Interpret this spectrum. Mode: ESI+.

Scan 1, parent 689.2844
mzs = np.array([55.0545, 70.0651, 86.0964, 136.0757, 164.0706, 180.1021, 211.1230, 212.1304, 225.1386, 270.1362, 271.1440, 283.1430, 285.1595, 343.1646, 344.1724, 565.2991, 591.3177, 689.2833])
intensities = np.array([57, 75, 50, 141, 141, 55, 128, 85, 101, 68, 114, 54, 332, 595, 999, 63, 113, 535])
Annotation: Tentative composition C34H42N4NaO10+. Another ion of the same compound would help confirm this. Confidence 0.50. Observed at 4.3 min.
Annotated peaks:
55.0545 = C4H7+
70.0651 = C4H8N+
86.0964 = C5H12N+
136.0757 = C8H10NO+
164.0706 = C9H10NO2+
180.1021 = C10H14NO2+
211.1230 = C14H15N2+
225.1386 = C15H17N2+
689.2833 = precursor

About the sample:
Organism or sample type: Mus musculus
Mass spectrometer: Q Exactive
Sample: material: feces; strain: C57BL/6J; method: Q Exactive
Title: Hyperglycemic Gut Antibiotic Resilience
Tags: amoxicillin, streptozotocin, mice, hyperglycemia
